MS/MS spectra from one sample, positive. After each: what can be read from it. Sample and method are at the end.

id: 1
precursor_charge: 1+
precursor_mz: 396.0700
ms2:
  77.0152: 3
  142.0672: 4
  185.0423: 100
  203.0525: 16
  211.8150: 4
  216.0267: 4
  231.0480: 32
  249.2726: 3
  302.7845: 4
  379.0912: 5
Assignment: Tentative composition C15H19KNO9+. This ion alone may not settle the call. Retention 2.0 min.

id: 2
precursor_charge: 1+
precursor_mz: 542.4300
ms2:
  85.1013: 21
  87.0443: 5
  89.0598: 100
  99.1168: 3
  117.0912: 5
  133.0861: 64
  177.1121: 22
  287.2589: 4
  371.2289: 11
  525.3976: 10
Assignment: [M+NH4]+ of C27H56O9; a weak lead is CCCCCCCCCCCOCCOCCOCCOCCOCCOCCOCCOCCO or something close to it. Class: Organooxygen compounds. Retention 5.3 min.
Peak formulas, by exact mass: 85.1013: C6H13+; 87.0443: C4H7O2+; 89.0598: C4H9O2+; 117.0912: C6H13O2+; 133.0861: C6H13O3+; 177.1121: C8H17O4+; 287.2589: C17H35O3+; 371.2289: C16H35O9+; 525.3976: C27H57O9+ loss of NH3
Chance of each structure for C27H56O9 [M+NH4]+: CCCCCCCCCCCOCCOCCOCCOCCOCCOCCOCCOCCO: 51%; other: 49%

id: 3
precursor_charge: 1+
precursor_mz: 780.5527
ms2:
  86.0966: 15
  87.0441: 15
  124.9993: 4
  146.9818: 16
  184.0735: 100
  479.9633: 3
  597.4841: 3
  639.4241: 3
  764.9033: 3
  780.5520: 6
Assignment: Probably PC 36:5, C44H78NO8P, as [M+H]+. Retention 6.3 min.
Peak formulas, by exact mass: 86.0966: C5H12N+; 87.0441: C4H7O2+; 184.0735: C5H15NO4P+; 780.5520: C44H79NO8P+ precursor

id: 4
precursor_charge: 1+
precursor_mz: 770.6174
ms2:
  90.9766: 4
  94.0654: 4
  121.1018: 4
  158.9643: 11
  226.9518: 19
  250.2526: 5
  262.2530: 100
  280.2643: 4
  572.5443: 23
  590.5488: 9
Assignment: Tentative composition C44H84NO9+. This scan alone may not settle the call. Retention 7.6 min.
Peak formulas, by exact mass: 94.0654: C6H8N+; 250.2526: C17H32N+; 262.2530: C18H32N+; 280.2643: C18H34NO+; 590.5488: C38H72NO3+

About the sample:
Species: Zea mays, Bacillus subtilis
Mass spectrometer: Q-Exactive
Preparation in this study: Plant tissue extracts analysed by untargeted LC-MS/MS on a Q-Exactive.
This injection: material: root; time: time point T3
Study: Corn Time Laps II
